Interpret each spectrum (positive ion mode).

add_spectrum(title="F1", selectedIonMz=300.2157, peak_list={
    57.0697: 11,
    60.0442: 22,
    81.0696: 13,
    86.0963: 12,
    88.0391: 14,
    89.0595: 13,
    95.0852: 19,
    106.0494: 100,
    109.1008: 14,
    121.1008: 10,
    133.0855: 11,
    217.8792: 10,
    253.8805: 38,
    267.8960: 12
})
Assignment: Likely the lipid FA 13:1 amide of serine (C16H29NO4, [M+H]+). Observed at 14.7 min.
Peaks: m/z 121.1008 C9H13+; m/z 109.1008 C8H13+; m/z 106.0494 C3H8NO3+; m/z 95.0852 C7H11+; m/z 88.0391 C3H6NO2+; m/z 86.0963 C5H12N+; m/z 81.0696 C6H9+; m/z 60.0442 C2H6NO+; m/z 57.0697 C4H9+

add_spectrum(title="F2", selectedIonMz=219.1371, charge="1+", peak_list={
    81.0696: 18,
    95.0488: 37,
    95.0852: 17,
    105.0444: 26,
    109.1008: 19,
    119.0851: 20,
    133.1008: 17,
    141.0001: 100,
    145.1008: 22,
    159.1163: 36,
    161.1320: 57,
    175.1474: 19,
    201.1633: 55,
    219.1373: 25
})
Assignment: C14H19O2+; most likely C14H18O2 as [M+H]+. No structure assigned. Observed at 14.7 min.
Peaks: m/z 219.1373 C14H19O2+ precursor; m/z 175.1474 C13H19+ (loss of CO2); m/z 161.1320 C12H17+ (loss of C2H2O2); m/z 159.1163 C12H15+ (loss of C2H4O2); m/z 145.1008 C11H13+ (loss of C3H6O2); m/z 133.1008 C10H13+ (loss of C4H6O2); m/z 119.0851 C9H11+; m/z 109.1008 C8H13+; m/z 95.0852 C7H11+; m/z 95.0488 C6H7O+; m/z 81.0696 C6H9+

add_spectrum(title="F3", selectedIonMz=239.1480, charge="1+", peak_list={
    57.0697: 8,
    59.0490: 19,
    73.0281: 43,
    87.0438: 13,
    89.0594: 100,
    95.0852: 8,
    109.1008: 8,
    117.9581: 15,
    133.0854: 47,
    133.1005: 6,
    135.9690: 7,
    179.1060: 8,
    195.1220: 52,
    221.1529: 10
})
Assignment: Tentatively pentaethylene glycol, OCCOCCOCCOCCOCCO or a related isomer (C10H22O6, [M+H]+). Observed at 14.8 min.
Peaks: m/z 195.1220 C8H19O5+ (loss of C2H4O); m/z 133.0854 C6H13O3+; m/z 109.1008 C8H13+; m/z 95.0852 C7H11+; m/z 89.0594 C4H9O2+; m/z 87.0438 C4H7O2+; m/z 73.0281 C3H5O2+; m/z 59.0490 C3H7O+; m/z 57.0697 C4H9+
Candidates for C10H22O6 [M+H]+, with the chance of each: pentaethylene glycol, OCCOCCOCCOCCOCCO: 42%; something else: 58%

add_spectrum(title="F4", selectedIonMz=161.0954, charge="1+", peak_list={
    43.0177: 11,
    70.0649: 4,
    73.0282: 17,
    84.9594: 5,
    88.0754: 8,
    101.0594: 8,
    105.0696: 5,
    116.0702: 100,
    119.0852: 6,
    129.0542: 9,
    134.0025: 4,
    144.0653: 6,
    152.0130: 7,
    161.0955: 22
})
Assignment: Best ion formula, uncertain: C11H13O+. May be an in-source fragment. Much of the strong signal is not assigned to this ion. Observed at 14.8 min.

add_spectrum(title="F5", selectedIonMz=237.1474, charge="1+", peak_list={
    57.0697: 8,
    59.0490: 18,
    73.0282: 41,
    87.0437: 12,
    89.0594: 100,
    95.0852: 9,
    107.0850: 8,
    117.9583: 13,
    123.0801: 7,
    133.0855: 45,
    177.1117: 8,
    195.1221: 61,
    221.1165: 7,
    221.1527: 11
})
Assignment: C14H21O3+; most likely C14H20O3 as [M+H]+. No structure assigned. Observed at 14.8 min.
Peaks: m/z 221.1165 C13H17O3+ (loss of CH4); m/z 123.0801 C8H11O+; m/z 107.0850 C8H11+; m/z 95.0852 C7H11+; m/z 87.0437 C4H7O2+; m/z 73.0282 C3H5O2+; m/z 59.0490 C3H7O+; m/z 57.0697 C4H9+

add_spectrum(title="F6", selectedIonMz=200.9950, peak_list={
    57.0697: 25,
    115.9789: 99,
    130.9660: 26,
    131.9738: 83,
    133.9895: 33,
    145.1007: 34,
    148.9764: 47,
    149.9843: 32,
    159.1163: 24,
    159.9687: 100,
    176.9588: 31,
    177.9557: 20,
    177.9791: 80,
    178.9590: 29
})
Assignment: Reads as inorganic or metal-containing ion. Observed at 14.8 min.

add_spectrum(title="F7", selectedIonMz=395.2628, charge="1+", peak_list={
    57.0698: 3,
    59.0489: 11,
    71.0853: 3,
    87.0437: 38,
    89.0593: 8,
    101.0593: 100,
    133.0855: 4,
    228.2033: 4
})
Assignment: Best ion formula, uncertain: C19H39O8+. This scan alone may not settle the call. Observed at 14.9 min.
Peaks: m/z 133.0855 C6H13O3+; m/z 101.0593 C5H9O2+; m/z 89.0593 C4H9O2+; m/z 87.0437 C4H7O2+; m/z 59.0489 C3H7O+

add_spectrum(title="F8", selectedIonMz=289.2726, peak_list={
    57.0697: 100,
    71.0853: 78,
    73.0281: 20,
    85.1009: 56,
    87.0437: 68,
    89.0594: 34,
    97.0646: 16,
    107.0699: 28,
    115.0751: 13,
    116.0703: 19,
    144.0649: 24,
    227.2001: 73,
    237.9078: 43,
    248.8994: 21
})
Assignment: Small ions: 107.0699 C4H11O3+, 89.0594 C4H9O2+, 87.0437 C4H7O2+, 85.1009 C6H13+, 73.0281 C3H5O2+, 71.0853 C5H11+, 57.0697 C4H9+. Commonly read as 89.0594 (polyethylene glycol unit), though other structures fit. Observed at 15.0 min.

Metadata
Sample origin: Archangium primigenium
MS platform: Orbitrap Fusion
Method: Orbitrap Fusion
Dataset: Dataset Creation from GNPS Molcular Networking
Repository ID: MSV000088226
